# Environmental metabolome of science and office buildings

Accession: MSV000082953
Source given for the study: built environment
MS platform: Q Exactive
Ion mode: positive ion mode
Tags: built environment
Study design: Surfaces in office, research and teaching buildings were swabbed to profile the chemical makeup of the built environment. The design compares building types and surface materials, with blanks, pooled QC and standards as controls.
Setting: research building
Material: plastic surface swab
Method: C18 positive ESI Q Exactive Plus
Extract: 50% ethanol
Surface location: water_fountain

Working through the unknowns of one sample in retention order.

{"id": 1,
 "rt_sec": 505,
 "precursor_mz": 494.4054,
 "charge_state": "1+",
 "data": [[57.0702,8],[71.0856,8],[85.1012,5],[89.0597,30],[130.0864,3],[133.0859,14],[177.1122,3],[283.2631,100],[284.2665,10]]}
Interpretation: Best ion formula, uncertain: C26H56NO7+. Some main peaks are unassigned, so the spectrum may be mixed.

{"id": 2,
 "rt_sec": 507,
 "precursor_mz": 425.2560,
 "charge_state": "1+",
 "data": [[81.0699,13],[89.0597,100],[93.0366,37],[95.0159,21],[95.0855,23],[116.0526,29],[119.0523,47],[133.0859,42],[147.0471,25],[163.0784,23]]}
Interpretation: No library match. Tentative formulas, best first: C20H41O7S+ 0.15. Low-mass fragments fit 133.0859 C6H13O3+, 95.0855 C7H11+, 89.0597 C4H9O2+, 81.0699 C6H9+. Commonly read as 133.0859 (polyethylene glycol unit), 89.0597 (polyethylene glycol unit), though other structures fit.

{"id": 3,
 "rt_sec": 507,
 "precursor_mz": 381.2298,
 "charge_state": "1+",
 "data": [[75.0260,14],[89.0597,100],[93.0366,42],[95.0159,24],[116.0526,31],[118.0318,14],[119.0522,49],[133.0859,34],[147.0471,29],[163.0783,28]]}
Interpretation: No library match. Tentative formulas, best first: C18H37O6S+ 0.12. Low-mass fragments fit 133.0859 C6H13O3+, 89.0597 C4H9O2+. Commonly read as 133.0859 (polyethylene glycol unit), 89.0597 (polyethylene glycol unit), though other structures fit.

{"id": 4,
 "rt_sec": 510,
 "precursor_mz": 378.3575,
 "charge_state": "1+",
 "data": [[57.0702,25,"C4H9+"],[71.0856,28,"C5H11+"],[85.1012,18,"C6H13+"],[89.0597,100],[107.0703,7,"C4H11O3+"],[130.0863,7],[133.0859,27],[151.0965,84,"C6H15O4+"],[337.1040,8],[361.3325,22]]}
Interpretation: Tentatively 2-[2-(2-pentadecoxyethoxy)ethoxy]ethanol, CCCCCCCCCCCCCCCOCCOCCOCCO or a related isomer (C21H44O4, [M+NH4]+). Class: Organooxygen compounds. (p = 0.63).
Ranked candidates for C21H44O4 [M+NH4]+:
2-[2-(2-pentadecoxyethoxy)ethoxy]ethanol, CCCCCCCCCCCCCCCOCCOCCOCCO, p=63%
something else, p=37%

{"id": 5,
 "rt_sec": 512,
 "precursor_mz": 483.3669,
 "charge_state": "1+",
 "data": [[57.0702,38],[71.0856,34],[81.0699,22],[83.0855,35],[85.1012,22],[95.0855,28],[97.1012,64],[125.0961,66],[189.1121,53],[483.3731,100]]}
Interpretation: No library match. Tentative formulas, best first: C28H51O6+ 0.87. Top candidate: [M+H]+ of C28H50O6. Under C28H51O6+: assigned ions: 189.1121 C9H17O4+, 125.0961 C8H13O+, 97.1012 C7H13+, 95.0855 C7H11+, 85.1012 C6H13+, 83.0855 C6H11+, 81.0699 C6H9+, 71.0856 C5H11+, 57.0702 C4H9+.

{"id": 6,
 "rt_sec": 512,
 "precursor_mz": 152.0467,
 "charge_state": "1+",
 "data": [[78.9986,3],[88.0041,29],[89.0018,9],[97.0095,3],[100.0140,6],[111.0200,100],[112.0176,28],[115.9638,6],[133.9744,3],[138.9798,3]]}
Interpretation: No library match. Tentative formulas, best first: C4H11NO3P+ 0.09.

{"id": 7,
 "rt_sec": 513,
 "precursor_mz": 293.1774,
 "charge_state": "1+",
 "data": [[89.0596,100],[93.0366,33],[95.0159,14],[116.0526,24],[118.0319,11],[119.0522,32],[133.0860,23],[147.0473,14],[149.0232,26,"C8H5O3+"],[163.0782,18]]}
Interpretation: Best ion formula, uncertain: C17H25O4+. (p = 0.78)

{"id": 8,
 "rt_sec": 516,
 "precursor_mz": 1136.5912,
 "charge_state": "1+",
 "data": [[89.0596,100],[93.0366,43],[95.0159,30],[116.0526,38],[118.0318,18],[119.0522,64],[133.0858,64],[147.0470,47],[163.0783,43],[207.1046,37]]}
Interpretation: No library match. No confident formula. Low-mass fragments fit 133.0858 C6H13O3+, 89.0596 C4H9O2+. Commonly read as 133.0858 (polyethylene glycol unit), 89.0596 (polyethylene glycol unit), though other structures fit.

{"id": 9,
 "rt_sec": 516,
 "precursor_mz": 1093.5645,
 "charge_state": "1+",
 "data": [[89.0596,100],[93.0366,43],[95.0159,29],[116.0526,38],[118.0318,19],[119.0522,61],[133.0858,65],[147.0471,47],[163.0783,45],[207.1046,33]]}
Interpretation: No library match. No confident formula. Low-mass fragments fit 133.0858 C6H13O3+, 89.0596 C4H9O2+. Commonly read as 133.0858 (polyethylene glycol unit), 89.0596 (polyethylene glycol unit), though other structures fit.

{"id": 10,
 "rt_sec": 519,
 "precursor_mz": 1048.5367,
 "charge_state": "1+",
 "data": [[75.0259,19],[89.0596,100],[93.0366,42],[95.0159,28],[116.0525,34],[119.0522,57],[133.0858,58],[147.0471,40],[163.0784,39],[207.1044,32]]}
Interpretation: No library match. No confident formula. Low-mass fragments fit 133.0858 C6H13O3+, 89.0596 C4H9O2+. Commonly read as 133.0858 (polyethylene glycol unit), 89.0596 (polyethylene glycol unit), though other structures fit.

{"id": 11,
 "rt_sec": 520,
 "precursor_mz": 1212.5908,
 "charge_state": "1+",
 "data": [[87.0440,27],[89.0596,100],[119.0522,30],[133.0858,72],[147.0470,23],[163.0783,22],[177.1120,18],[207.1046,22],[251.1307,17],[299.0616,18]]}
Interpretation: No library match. No confident formula. Low-mass fragments fit 133.0858 C6H13O3+, 89.0596 C4H9O2+, 87.0440 C4H7O2+. Commonly read as 133.0858 (polyethylene glycol unit), 89.0596 (polyethylene glycol unit), though other structures fit.

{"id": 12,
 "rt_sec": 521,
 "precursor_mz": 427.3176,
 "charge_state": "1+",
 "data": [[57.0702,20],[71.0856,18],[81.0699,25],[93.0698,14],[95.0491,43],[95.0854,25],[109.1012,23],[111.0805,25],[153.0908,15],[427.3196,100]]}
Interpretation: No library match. Tentative formulas, best first: C26H44NaO3+ 0.35. Low-mass fragments fit 111.0805 C7H11O+, 109.1012 C8H13+, 95.0854 C7H11+, 95.0491 C6H7O+, 93.0698 C7H9+, 81.0699 C6H9+, 71.0856 C5H11+, 57.0702 C4H9+.

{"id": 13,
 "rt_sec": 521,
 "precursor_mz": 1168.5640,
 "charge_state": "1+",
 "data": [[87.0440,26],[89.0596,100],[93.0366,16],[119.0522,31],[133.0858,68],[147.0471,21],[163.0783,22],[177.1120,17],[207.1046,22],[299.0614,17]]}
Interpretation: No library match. No confident formula. Low-mass fragments fit 133.0858 C6H13O3+, 89.0596 C4H9O2+, 87.0440 C4H7O2+. Commonly read as 133.0858 (polyethylene glycol unit), 89.0596 (polyethylene glycol unit), though other structures fit.

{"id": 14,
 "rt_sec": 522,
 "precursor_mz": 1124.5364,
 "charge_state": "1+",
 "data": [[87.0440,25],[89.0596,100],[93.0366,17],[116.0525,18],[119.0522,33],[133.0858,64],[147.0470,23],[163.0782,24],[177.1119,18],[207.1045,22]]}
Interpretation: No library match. No confident formula. Low-mass fragments fit 133.0858 C6H13O3+, 89.0596 C4H9O2+, 87.0440 C4H7O2+. Commonly read as 133.0858 (polyethylene glycol unit), 89.0596 (polyethylene glycol unit), though other structures fit.

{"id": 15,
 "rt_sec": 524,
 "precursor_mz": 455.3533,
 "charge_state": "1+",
 "data": [[57.0702,33,"C4H9+"],[71.0855,34,"C5H11+"],[81.0699,65,"C6H9+"],[83.0854,37,"C6H11+"],[95.0854,100,"C7H11+"],[97.1011,39,"C7H13+"],[109.1011,54,"C8H13+"],[123.1167,47,"C9H15+"],[137.1324,90,"C10H17+"],[395.3304,47,"C28H43O+"]]}
Interpretation: Likely formula C30H46O3 ([M+H]+, ion C30H47O3+). (p = 0.79)

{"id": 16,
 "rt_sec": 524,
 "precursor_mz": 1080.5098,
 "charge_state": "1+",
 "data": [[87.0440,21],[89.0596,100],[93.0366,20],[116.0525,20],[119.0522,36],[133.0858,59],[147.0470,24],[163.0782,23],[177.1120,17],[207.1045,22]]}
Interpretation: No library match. No confident formula. Low-mass fragments fit 133.0858 C6H13O3+, 89.0596 C4H9O2+, 87.0440 C4H7O2+. Commonly read as 133.0858 (polyethylene glycol unit), 89.0596 (polyethylene glycol unit), though other structures fit.

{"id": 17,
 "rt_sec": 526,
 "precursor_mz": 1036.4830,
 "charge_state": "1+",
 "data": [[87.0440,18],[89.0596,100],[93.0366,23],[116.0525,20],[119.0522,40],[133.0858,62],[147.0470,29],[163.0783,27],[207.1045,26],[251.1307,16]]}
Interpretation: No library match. No confident formula. Low-mass fragments fit 133.0858 C6H13O3+, 89.0596 C4H9O2+, 87.0440 C4H7O2+. Commonly read as 133.0858 (polyethylene glycol unit), 89.0596 (polyethylene glycol unit), though other structures fit.

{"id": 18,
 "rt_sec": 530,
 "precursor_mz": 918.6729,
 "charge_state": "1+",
 "data": [[71.0855,2],[73.0285,2],[87.0440,6,"C4H7O2+"],[89.0596,30,"C4H9O2+"],[119.0521,2],[130.0862,3],[133.0858,18,"C6H13O3+"],[177.1120,6,"C8H17O4+"],[311.2940,100,"C20H39O2+"],[312.2975,10]]}
Interpretation: [M+NH4]+ of C46H92O16; probably CCCCCCCCCCCCCCCCCC(=O)OCCOCCOCCOCCOCCOCCOCCOCCOCCOCCOCCOCCOCCOCCO or a near isomer. Class: Fatty Acyls. (p = 0.70).
Ranked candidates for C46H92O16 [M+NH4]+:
CCCCCCCCCCCCCCCCCC(=O)OCCOCCOCCOCCOCCOCCOCCOCCOCCOCCOCCOCCOCCOCCO, p=70%
something else, p=30%

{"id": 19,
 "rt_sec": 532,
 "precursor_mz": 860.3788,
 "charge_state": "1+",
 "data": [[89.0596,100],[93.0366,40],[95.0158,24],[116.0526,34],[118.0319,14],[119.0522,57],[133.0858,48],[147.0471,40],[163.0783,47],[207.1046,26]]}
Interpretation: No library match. No confident formula. Low-mass fragments fit 133.0858 C6H13O3+, 89.0596 C4H9O2+. Commonly read as 133.0858 (polyethylene glycol unit), 89.0596 (polyethylene glycol unit), though other structures fit.

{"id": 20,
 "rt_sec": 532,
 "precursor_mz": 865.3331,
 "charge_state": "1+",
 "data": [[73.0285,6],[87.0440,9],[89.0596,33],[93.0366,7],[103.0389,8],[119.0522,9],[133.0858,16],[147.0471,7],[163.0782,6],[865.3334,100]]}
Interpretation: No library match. No confident formula. Low-mass fragments fit 133.0858 C6H13O3+, 103.0389 C4H7O3+, 89.0596 C4H9O2+, 87.0440 C4H7O2+, 73.0285 C3H5O2+. Commonly read as 133.0858 (polyethylene glycol unit), 89.0596 (polyethylene glycol unit), though other structures fit.

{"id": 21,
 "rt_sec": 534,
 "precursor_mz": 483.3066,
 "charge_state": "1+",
 "data": [[59.0494,33,"C3H7O+"],[81.0699,33,"C6H9+"],[97.1012,12,"C7H13+"],[125.0959,13,"C8H13O+"],[167.1065,23,"C10H15O2+"],[191.1067,12,"C12H15O2+"],[195.1356,21,"C10H20NaO2+"],[209.1170,38,"C12H17O3+"],[343.1513,15,"C18H24NaO5+"],[483.3070,100,"C28H44NaO5+ (precursor)"]]}
Interpretation: Best ion formula, uncertain: C28H44NaO5+. This ion alone may not settle the call. (p = 0.60)

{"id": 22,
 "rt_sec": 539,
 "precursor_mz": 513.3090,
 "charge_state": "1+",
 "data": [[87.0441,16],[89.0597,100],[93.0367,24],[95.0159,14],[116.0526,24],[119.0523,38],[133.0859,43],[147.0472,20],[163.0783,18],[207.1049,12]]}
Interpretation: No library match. Tentative formulas, best first: C24H49O9S+ 0.27. Low-mass fragments fit 133.0859 C6H13O3+, 89.0597 C4H9O2+, 87.0441 C4H7O2+. Commonly read as 133.0859 (polyethylene glycol unit), 89.0597 (polyethylene glycol unit), though other structures fit.

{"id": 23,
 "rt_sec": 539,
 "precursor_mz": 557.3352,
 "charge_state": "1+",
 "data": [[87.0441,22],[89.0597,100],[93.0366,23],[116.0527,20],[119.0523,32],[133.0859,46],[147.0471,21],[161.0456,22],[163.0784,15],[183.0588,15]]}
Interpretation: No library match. No confident formula. Low-mass fragments fit 133.0859 C6H13O3+, 89.0597 C4H9O2+, 87.0441 C4H7O2+. Commonly read as 133.0859 (polyethylene glycol unit), 89.0597 (polyethylene glycol unit), though other structures fit.

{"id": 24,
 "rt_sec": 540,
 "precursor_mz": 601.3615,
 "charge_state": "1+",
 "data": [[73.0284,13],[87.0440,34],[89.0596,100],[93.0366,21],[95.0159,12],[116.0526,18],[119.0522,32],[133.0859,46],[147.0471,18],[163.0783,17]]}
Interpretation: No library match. No confident formula. Low-mass fragments fit 133.0859 C6H13O3+, 89.0596 C4H9O2+, 87.0440 C4H7O2+, 73.0284 C3H5O2+. Commonly read as 133.0859 (polyethylene glycol unit), 89.0596 (polyethylene glycol unit), though other structures fit.

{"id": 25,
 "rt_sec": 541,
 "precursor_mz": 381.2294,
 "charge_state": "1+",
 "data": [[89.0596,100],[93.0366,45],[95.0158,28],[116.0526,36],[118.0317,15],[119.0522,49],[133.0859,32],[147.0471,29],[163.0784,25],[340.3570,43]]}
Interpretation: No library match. No confident formula. Low-mass fragments fit 133.0859 C6H13O3+, 89.0596 C4H9O2+. Commonly read as 133.0859 (polyethylene glycol unit), 89.0596 (polyethylene glycol unit), though other structures fit.

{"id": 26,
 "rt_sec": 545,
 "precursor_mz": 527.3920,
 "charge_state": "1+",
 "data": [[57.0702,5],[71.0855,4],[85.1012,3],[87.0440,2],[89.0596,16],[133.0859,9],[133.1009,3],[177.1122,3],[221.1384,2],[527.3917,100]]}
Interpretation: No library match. Tentative formulas, best first: C30H55O7+ 0.18. Low-mass fragments fit 133.1009 C10H13+, 133.0859 C6H13O3+, 89.0596 C4H9O2+, 87.0440 C4H7O2+, 85.1012 C6H13+, 71.0855 C5H11+, 57.0702 C4H9+. Commonly read as 133.0859 (polyethylene glycol unit), 89.0596 (polyethylene glycol unit), though other structures fit.

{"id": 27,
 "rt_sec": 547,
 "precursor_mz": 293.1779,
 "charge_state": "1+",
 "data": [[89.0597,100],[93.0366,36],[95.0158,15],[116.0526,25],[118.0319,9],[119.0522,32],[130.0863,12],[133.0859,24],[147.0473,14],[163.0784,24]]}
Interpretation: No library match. No confident formula. Low-mass fragments fit 133.0859 C6H13O3+, 89.0597 C4H9O2+. Commonly read as 133.0859 (polyethylene glycol unit), 89.0597 (polyethylene glycol unit), though other structures fit.

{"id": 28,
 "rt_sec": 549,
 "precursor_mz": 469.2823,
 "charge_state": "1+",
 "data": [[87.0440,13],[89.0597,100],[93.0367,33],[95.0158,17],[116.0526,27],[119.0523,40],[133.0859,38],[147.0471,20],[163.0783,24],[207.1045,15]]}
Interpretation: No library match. No confident formula. Low-mass fragments fit 133.0859 C6H13O3+, 89.0597 C4H9O2+, 87.0440 C4H7O2+. Commonly read as 133.0859 (polyethylene glycol unit), 89.0597 (polyethylene glycol unit), though other structures fit.

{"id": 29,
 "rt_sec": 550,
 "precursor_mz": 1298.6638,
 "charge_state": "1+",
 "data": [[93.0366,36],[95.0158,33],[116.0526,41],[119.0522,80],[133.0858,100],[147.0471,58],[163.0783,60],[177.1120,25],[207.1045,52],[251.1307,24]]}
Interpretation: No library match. No confident formula. Low-mass fragments fit 133.0858 C6H13O3+. Commonly read as 133.0858 (polyethylene glycol unit), though other structures fit.

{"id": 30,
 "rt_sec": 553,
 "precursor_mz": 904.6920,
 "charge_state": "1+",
 "data": [[71.0855,23,"C5H11+"],[73.0648,11,"C4H9O+"],[85.1011,18,"C6H13+"],[87.0440,22,"C4H7O2+"],[89.0596,100,"C4H9O2+"],[117.0908,11,"C6H13O2+"],[130.0862,11],[133.0858,60,"C6H13O3+"],[177.1120,23,"C8H17O4+"],[904.6900,9,"C46H98NO15+ (precursor)"]]}
Interpretation: Likely formula C46H94O15 ([M+NH4]+, ion C46H98NO15+). Class: Organooxygen compounds. (p = 0.87).
Ranked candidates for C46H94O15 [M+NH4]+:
CCCCCCCCCCCCCCCCCCOCCOCCOCCOCCOCCOCCOCCOCCOCCOCCOCCOCCOCCOCCO, p=48%
something else, p=52%

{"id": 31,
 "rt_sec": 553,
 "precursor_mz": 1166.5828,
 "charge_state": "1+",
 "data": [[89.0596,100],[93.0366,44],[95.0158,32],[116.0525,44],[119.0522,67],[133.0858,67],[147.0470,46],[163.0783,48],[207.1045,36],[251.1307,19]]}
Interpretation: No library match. No confident formula. Low-mass fragments fit 133.0858 C6H13O3+, 89.0596 C4H9O2+. Commonly read as 133.0858 (polyethylene glycol unit), 89.0596 (polyethylene glycol unit), though other structures fit.

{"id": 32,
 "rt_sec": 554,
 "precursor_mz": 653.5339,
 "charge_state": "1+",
 "data": [[67.0544,28,"C5H7+"],[81.0699,52,"C6H9+"],[83.0854,26,"C6H11+"],[87.0440,28,"C4H7O2+"],[89.0596,53],[95.0855,44,"C7H11+"],[103.0390,27,"C4H7O3+"],[337.2734,100,"C21H37O3+"],[599.5029,35,"C39H67O4+"],[617.5143,46,"C39H69O5+"]]}
Interpretation: Best ion formula, uncertain: C39H73O7+.

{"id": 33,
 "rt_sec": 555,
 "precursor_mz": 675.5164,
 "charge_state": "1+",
 "data": [[73.0284,4,"C3H5O2+"],[81.0699,3,"C6H9+"],[87.0440,3,"C4H7O2+"],[89.0597,8],[95.0855,3,"C7H11+"],[133.0859,4],[321.2396,16,"C18H34NaO3+"],[377.2657,14,"C21H38NaO4+"],[555.4222,3,"C30H60NaO7+"],[675.5126,100,"C39H72NaO7+ (precursor)"]]}
Interpretation: Best ion formula, uncertain: C39H72NaO7+.

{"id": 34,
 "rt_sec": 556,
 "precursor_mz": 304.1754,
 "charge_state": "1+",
 "data": [[69.0335,3],[81.0699,5,"C6H9+"],[91.0542,5,"C7H7+"],[95.0855,4,"C7H11+"],[107.0855,3],[113.0597,100,"C6H9O2+"],[114.0630,4],[121.1011,5,"C9H13+"],[135.1168,6,"C10H15+"],[149.1323,4,"C11H17+"]]}
Interpretation: [M+NH4]+ of C14H22O6; best candidate, uncertain: C=C(C)C(=O)OCCOCCOCCOC(=O)C(=C)C. Class: Carboxylic acids and derivatives. (p = 0.68).
Ranked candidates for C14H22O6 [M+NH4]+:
C=C(C)C(=O)OCCOCCOCCOC(=O)C(=C)C, p=68%
something else, p=32%
